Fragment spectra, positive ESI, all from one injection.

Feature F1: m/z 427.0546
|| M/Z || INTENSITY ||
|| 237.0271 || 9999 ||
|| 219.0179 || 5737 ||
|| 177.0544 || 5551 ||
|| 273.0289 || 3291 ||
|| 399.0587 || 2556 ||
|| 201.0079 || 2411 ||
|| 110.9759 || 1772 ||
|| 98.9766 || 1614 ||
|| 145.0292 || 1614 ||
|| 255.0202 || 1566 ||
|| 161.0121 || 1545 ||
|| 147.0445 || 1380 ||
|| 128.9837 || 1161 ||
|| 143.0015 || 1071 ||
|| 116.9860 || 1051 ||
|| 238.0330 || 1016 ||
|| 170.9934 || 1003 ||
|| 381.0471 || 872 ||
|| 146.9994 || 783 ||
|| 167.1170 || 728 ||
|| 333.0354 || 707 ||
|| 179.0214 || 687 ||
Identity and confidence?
Likely calcium adduct ion: CaC13H22NO10Cl+. Retention 1.1 min.

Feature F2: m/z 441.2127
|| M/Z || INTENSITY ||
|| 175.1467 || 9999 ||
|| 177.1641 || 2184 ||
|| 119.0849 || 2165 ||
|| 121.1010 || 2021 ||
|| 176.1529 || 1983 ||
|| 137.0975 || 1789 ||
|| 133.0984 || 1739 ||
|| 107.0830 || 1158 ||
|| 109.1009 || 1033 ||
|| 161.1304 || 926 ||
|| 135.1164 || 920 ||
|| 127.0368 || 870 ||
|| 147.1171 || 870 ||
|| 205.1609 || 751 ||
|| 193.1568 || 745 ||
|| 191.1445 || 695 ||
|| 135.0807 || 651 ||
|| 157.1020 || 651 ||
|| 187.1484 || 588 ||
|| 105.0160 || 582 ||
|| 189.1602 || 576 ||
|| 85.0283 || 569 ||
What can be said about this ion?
Fragments with one fitting formula: 147.1171 C11H15+, 135.1164 C10H15+, 135.0807 C9H11O+, 121.1010 C9H13+, 119.0849 C9H11+, 109.1009 C8H13+, 85.0283 C4H5O2+. No formula scored well. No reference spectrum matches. Retention 4.2 min.

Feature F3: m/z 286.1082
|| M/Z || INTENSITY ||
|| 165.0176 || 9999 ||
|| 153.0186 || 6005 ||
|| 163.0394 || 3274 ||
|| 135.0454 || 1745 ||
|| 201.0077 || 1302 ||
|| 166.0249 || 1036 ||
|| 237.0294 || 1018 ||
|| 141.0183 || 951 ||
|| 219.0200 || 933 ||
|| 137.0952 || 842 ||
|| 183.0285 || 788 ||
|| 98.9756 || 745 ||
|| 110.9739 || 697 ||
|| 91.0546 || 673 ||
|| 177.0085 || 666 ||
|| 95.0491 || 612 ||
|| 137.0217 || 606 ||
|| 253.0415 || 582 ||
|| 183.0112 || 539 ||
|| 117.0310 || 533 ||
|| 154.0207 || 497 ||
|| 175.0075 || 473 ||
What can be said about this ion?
Ranked ion formulas (unconfirmed): C16H16NO4+ (44% of fragment height). Top candidate: [M+H]+ of C16H15NO4. If C16H16NO4+: main product ions: 165.0176 C8H5O4+, 163.0394 C9H7O3+, 153.0186 C7H5O4+, 141.0183 C6H5O4+, 95.0491 C6H7O+, 91.0546 C7H7+. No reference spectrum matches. Retention 3.7 min.

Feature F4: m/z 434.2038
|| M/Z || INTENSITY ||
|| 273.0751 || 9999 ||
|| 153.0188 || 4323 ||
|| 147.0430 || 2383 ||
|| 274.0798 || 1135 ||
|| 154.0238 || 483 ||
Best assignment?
Ion formula probably C19H32NO10+. A better scan would help confirm this. Much of the strong signal is not assigned to this ion. Retention 3.4 min.

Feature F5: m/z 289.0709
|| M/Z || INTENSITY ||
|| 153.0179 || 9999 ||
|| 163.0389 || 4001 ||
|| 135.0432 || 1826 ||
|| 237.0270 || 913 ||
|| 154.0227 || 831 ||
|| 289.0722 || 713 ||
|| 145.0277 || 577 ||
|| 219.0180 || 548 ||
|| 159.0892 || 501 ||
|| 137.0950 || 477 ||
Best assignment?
Likely Eriodictyol, O=C1CC(c2ccc(O)c(O)c2)Oc2cc(O)cc(O)c21 or a close isomer (C15H12O6, [M+H]+). Class: Linear 1,3-diarylpropanoids. Retention 3.7 min.
Peak assignments: 135.0432 = C8H7O2+; 145.0277 = C9H5O2+; 153.0179 = C7H5O4+; 163.0389 = C9H7O3+; 289.0722 = precursor
Chance of each structure for C15H12O6 [M+H]+: Eriodictyol, O=C1CC(c2ccc(O)c(O)c2)Oc2cc(O)cc(O)c21 (22%); 2',3,4,4',6'-pentahydroxychalcone, O=C(C=Cc1ccc(O)c(O)c1)c1c(O)cc(O)cc1O (22%); something else (56%)

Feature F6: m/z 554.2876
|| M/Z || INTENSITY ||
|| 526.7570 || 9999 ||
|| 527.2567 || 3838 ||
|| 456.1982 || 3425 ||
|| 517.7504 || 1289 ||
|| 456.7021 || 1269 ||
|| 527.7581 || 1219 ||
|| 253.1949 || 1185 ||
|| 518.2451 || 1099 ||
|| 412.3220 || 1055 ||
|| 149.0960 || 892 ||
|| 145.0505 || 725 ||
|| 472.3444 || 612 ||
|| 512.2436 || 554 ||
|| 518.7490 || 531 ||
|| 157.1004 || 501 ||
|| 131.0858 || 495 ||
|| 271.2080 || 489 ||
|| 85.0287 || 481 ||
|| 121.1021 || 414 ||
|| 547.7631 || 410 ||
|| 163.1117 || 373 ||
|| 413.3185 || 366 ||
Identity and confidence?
Fragments with one fitting formula: 149.0960 C10H13O+, 145.0505 C7H5N4+. No formula scored well. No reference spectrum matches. Retention 4.4 min.

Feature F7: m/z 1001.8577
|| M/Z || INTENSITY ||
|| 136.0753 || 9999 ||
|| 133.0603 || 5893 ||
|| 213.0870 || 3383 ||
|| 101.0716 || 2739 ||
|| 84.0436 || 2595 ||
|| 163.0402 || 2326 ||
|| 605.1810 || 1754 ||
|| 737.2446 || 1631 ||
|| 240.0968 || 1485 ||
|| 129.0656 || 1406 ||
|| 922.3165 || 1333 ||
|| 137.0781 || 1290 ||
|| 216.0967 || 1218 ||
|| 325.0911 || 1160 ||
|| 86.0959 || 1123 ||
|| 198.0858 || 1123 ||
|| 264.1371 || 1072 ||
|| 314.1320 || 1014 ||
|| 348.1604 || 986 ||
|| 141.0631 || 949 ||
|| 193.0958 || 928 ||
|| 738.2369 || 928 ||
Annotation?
Fragments with one fitting formula: 136.0753 C8H10NO+, 129.0656 C5H9N2O2+, 86.0959 C5H12N+. No formula scored well. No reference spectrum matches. Retention 3.4 min.

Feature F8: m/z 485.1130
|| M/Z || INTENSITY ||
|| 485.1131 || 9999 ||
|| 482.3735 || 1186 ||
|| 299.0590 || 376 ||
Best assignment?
Ion formula probably C23H21F3N2NaO3S+. This ion alone may not settle the call. Retention 8.2 min.

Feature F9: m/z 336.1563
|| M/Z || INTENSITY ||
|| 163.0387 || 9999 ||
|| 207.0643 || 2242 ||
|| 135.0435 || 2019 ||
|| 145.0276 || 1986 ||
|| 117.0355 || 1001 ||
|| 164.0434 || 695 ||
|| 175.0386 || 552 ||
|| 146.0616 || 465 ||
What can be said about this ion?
Ranked ion formulas (unconfirmed): C16H22N3O5+ (84% of fragment height). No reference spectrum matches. Retention 3.3 min.

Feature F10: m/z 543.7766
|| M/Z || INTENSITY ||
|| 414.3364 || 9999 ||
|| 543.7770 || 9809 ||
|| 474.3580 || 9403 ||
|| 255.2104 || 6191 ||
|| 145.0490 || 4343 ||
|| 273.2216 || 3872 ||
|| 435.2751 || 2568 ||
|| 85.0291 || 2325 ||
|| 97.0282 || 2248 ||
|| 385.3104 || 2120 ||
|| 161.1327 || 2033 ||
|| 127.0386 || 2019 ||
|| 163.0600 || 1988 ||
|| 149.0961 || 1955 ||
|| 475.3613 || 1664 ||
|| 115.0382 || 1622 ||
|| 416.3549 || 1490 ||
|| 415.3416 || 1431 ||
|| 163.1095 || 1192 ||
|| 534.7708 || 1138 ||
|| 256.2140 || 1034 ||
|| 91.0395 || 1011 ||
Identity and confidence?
Fragments with one fitting formula: 161.1327 C12H17+, 149.0961 C10H13O+, 97.0282 C5H5O2+, 91.0395 C3H7O3+. No formula scored well. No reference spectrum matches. Retention 4.5 min.

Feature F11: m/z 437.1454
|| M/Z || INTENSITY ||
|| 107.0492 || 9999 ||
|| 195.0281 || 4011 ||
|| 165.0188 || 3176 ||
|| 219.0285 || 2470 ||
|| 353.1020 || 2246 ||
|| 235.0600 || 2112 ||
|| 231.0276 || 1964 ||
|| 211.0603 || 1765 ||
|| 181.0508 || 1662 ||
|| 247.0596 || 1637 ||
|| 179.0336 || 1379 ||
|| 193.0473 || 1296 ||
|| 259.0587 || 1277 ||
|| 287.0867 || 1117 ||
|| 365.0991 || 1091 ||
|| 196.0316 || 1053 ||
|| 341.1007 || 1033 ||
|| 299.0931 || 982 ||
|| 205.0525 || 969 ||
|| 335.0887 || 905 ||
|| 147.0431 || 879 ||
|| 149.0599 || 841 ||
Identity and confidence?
Likely Nothofagin, O=C(CCc1ccc(O)cc1)c1c(O)cc(O)c(C2OC(CO)C(O)C(O)C2O)c1O or a close isomer (C21H24O10, [M+H]+). Retention 3.9 min.
Peak assignments: 107.0492 = C7H7O+; 147.0431 = C9H7O2+; 149.0599 = C9H9O2+; 165.0188 = C8H5O4+; 179.0336 = C9H7O4+; 195.0281 = C9H7O5+; 211.0603 = C10H11O5+; 219.0285 = C11H7O5+; 235.0600 = C12H11O5+; 247.0596 = C13H11O5+; 341.1007 = C19H17O6+ (C2H8O4 lost); 353.1020 = C20H17O6+ (CH8O4 lost)
Chance of each structure for C21H24O10 [M+H]+: Nothofagin, O=C(CCc1ccc(O)cc1)c1c(O)cc(O)c(C2OC(CO)C(O)C(O)C2O)c1O (29%); something else (71%)

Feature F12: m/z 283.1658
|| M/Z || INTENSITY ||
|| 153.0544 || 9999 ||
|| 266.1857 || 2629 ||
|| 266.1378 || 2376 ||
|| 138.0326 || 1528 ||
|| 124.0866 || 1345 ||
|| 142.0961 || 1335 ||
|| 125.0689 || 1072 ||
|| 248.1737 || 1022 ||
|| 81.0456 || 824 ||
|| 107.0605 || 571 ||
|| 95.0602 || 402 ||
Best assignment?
Ranked ion formulas (unconfirmed): C14H23N2O4+ (43% of fragment height). If C14H23N2O4+: peaks explained: 266.1378 C14H20NO4+, 153.0544 C8H9O3+, 107.0605 C6H7N2+, 95.0602 C5H7N2+, 81.0456 C4H5N2+. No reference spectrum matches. Retention 0.7 min.

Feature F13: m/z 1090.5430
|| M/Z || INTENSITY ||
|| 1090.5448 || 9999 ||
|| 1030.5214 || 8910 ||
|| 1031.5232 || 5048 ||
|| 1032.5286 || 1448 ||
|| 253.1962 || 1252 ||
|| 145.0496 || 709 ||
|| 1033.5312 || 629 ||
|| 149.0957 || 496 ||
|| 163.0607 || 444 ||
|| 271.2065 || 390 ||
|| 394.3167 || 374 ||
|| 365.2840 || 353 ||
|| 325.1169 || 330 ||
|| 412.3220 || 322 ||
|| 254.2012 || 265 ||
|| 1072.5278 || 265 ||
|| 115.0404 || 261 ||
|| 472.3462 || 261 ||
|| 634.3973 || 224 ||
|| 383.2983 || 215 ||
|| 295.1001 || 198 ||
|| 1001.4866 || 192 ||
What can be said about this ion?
C52H84NO23+; most likely C52H83NO23 as [M+H]+. No structure assigned. Retention 4.4 min.
Peak assignments: 145.0496 = C6H9O4+; 149.0957 = C10H13O+; 163.0607 = C6H11O5+; 271.2065 = C19H27O+; 394.3167 = C20H44NO6+; 1030.5214 = C50H80NO21+ (C2H4O2 lost)
Chance of each structure for C52H83NO23 [M+H]+: CC(=O)OC1CC(C)CNC12OC1CC3C4CC=C5CC(OC6OC(CO)C(OC7OC(CO)C(O)C(OC8OCC(O)C(O)C8O)C7OC7OC(CO)C(O)C(O)C7O)C(O)C6O)CCC5(C)C4CCC3(C)C1C2C (in silico) (20%); something else (80%)

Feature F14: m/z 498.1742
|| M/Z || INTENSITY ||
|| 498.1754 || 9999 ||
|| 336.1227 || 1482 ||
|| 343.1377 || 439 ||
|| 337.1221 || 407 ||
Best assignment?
Tentatively N-feruloyl tyramine-4-O-glucoside, COc1cc(C=CC(=O)NCCc2ccc(OC3OC(CO)C(O)C(O)C3O)cc2)ccc1O or a related isomer (C24H29NO9, [M+Na]+). A better scan would help confirm this. Retention 3.8 min.
Peak assignments: 336.1227 = C20H18NO4+; 343.1377 = C16H23O8+; 498.1754 = precursor
Chance of each structure for C24H29NO9 [M+Na]+: N-feruloyl tyramine-4-O-glucoside, COc1cc(C=CC(=O)NCCc2ccc(OC3OC(CO)C(O)C(O)C3O)cc2)ccc1O (20%); COc1cc(C=CC(=O)NCCc2ccc(O)cc2)ccc1OC1OC(CO)C(O)C(O)C1O (4%); COc1cc(CCNC(=O)C=Cc2ccc(OC3OC(CO)C(O)C(O)C3O)cc2)ccc1O (3%); something else (73%)

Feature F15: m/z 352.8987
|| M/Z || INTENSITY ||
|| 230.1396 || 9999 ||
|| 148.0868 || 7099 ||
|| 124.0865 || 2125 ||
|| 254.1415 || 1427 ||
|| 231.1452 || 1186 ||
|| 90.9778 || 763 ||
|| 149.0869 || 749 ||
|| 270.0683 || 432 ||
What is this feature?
Fragments with one fitting formula: 148.0868 C8H10N3+, 124.0865 C6H10N3+. No formula scored well. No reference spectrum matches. Retention 13.2 min.

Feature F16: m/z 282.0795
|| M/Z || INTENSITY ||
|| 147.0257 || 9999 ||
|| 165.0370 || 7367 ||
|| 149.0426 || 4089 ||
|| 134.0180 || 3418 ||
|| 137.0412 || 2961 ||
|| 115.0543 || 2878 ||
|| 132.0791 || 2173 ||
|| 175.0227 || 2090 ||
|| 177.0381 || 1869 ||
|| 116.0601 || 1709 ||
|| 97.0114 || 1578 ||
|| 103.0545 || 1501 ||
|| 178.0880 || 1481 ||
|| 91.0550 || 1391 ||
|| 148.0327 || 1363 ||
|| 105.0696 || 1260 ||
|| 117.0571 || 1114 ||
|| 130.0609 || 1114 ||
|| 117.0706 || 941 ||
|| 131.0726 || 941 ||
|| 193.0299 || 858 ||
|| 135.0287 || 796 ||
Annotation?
Ion formula probably C13H16NO4S+. Retention 3.6 min.
Peak assignments: 91.0550 = C7H7+; 97.0114 = C5H5S+; 103.0545 = C8H7+; 105.0696 = C8H9+; 115.0543 = C9H7+; 117.0571 = C8H7N+•; 117.0706 = C9H9+; 134.0180 = C8H6S+•; 137.0412 = C8H9S+; 147.0257 = C9H7S+; 149.0426 = C9H9S+; 165.0370 = C9H9OS+

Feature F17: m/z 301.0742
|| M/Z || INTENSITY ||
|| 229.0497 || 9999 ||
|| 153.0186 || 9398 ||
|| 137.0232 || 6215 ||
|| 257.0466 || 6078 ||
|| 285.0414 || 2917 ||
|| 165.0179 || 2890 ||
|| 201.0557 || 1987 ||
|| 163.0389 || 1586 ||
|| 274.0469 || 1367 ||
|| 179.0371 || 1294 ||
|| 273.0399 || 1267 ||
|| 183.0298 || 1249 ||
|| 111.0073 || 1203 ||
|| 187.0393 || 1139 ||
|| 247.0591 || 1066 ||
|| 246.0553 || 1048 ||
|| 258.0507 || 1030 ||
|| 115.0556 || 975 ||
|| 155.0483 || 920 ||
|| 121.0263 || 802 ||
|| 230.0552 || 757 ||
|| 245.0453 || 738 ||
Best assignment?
Fragments with one fitting formula: 111.0073 C5H3O3+. Ranked ion formulas (unconfirmed): C13H17O6S+ (57% of fragment height). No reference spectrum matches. Retention 3.7 min.

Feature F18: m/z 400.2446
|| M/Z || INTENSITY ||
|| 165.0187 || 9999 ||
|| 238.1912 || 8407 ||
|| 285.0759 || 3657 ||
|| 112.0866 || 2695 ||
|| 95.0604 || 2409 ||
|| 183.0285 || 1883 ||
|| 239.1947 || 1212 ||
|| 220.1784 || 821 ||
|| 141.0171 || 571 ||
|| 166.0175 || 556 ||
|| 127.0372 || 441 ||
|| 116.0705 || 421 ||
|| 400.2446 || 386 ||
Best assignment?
Losses from the precursor: C6H10O5 to 238.1912. Fragments with one fitting formula: 112.0866 C5H10N3+, 95.0604 C5H7N2+. No formula scored well. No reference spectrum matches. Retention 3.9 min.

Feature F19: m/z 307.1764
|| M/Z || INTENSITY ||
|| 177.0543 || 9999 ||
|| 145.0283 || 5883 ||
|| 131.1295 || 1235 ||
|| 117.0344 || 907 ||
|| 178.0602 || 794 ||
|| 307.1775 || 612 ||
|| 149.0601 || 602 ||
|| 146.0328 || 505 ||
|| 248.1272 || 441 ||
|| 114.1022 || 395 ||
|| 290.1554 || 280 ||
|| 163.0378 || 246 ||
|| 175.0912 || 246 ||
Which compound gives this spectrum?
[M+H]+ of C15H22N4O3, probably Feruloyl agmatine, COc1cc(C=CC(=O)NCCCCNC(=N)N)ccc1O. Class: Cinnamic acids and derivatives. Retention 2.0 min.
Peak assignments: 117.0344 = C8H5O+; 131.1295 = C5H15N4+ (*NCCCCNC(=N)N); 145.0283 = C9H5O2+; 149.0601 = C9H9O2+ (*C=Cc1ccc(O)c(OC)c1); 177.0543 = C10H9O3+ feruloyl acylium; 248.1272 = C14H18NO3+ (*CCCCNC(=O)C=Cc1ccc(O)c(OC)c1); 307.1775 = precursor
Chance of each structure for C15H22N4O3 [M+H]+: Feruloyl agmatine, COc1cc(C=CC(=O)NCCCCNC(=N)N)ccc1O (76%); something else (24%)

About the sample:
Organism or sample type: Solanum lycopersicum
Instrument: maXis
Study design: Tomato samples from different sources (grocery store, farmer's market, home garden), product types (fresh, canned, sundried) and ripening days were profiled by untargeted LC-MS/MS for a food metabolomics class. The design allows comparison of storage time and product type.
Run details: setting: Home Garden; organic: yes; extract: ethanol-water (19:1); strain: cherry tomato; material: tomato fruit; method: C18 reverse phase, positive ESI, maXis Impact; treatment: fresh
Data set: Sytem wide MS class 2018 Food group 2 tomato
